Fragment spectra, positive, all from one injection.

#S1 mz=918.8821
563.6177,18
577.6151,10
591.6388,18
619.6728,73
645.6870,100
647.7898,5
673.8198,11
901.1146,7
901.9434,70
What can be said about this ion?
Best ion formula, uncertain: C59H116NO5+. Retention 73.5 min.
Fragment ions: 619.6728 = C43H87O+ | 645.6870 = C45H89O+

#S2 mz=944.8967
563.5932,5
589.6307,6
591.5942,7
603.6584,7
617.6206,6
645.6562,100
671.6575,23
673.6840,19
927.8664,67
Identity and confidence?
Best ion formula, uncertain: C61H118NO5+. This scan alone may not settle the call. Retention 73.5 min.
Fragment ions: 617.6206 = C42H81O2+ | 645.6562 = C44H85O2+ | 671.6575 = C45H85NO2+• | 673.6840 = C46H89O2+

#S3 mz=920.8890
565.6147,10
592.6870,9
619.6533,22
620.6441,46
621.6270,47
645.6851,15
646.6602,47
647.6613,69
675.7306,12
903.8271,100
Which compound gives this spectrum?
Best ion formula, uncertain: C59H116NO5+. The selected precursor is its M+2 isotope peak. Retention 73.5 min.

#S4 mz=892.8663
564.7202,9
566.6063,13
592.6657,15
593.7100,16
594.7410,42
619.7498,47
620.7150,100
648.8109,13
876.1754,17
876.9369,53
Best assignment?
Best ion formula, uncertain: C57H114NO5+. This scan alone may not settle the call. Retention 73.6 min.

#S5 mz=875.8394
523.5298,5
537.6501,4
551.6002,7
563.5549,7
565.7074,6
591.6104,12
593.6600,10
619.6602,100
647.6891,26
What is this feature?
Best ion formula, uncertain: C57H111O5+. This scan alone may not settle the call. Retention 73.6 min.

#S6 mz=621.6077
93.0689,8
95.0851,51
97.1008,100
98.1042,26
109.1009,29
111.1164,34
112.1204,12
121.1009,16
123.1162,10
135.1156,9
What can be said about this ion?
Ranked ion formulas (unconfirmed): C43H77N2+ 0.36. By mass alone: 123.1162 C9H15+, 121.1009 C9H13+, 111.1164 C8H15+, 109.1009 C8H13+, 97.1008 C7H13+, 95.0851 C7H11+. Retention 73.6 min.

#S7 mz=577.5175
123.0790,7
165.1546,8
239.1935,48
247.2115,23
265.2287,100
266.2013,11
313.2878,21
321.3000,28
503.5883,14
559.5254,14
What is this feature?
Composition C37H69O4+; not identified further. This scan alone may not settle the call. Retention 73.6 min.

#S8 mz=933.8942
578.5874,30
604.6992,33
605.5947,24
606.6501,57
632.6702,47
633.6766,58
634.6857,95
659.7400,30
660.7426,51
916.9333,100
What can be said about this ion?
Best ion formula, uncertain: C59H117N2O5+. This scan alone may not settle the call. Retention 73.7 min.

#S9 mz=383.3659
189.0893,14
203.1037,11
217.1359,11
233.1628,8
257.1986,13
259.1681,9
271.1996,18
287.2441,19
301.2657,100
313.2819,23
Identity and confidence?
Composition C28H47+; not identified further. This scan alone may not settle the call. Some main peaks are unassigned, so the spectrum may be mixed. Retention 73.7 min.

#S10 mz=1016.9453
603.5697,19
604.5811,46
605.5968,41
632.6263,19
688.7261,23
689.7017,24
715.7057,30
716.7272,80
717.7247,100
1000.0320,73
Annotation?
Best ion formula, uncertain: C65H124NO6+. The selected precursor is its M+2 isotope peak. Retention 73.8 min.

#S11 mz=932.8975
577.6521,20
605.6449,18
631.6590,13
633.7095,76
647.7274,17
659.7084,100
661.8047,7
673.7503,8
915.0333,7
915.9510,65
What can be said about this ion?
Best ion formula, uncertain: C60H118NO5+. Retention 73.8 min.
Fragment ions: 659.7084 = C46H91O+

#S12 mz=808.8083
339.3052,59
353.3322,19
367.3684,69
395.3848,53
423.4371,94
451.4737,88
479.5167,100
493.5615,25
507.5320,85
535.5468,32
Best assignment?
Best ion formula, uncertain: C52H106NO4+. This scan alone may not settle the call. Retention 73.8 min.

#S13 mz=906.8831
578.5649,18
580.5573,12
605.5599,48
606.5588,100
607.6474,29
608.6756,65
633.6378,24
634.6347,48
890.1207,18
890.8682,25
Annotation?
Best ion formula, uncertain: C58H116NO5+. Retention 73.9 min.

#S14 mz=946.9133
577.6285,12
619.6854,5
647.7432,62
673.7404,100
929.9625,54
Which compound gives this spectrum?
Best ion formula, uncertain: C61H120NO5+. This scan alone may not settle the call. Retention 74.0 min.

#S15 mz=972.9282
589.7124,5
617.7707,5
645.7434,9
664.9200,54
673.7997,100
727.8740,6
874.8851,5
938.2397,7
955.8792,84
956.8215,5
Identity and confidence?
Best ion formula, uncertain: C63H122NO5+. This scan alone may not settle the call. Retention 74.0 min.

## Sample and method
Organism or sample type: Homo sapiens
Mass spectrometer: LTQ Orbitrap Velos
Study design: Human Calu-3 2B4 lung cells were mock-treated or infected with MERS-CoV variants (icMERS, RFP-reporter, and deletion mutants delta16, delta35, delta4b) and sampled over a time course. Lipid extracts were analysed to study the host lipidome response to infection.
Sample metadata: material: Calu-3 2B4 cells; method: lipidomics, positive mode; time: 18 hours; treatment: mock infection
Study: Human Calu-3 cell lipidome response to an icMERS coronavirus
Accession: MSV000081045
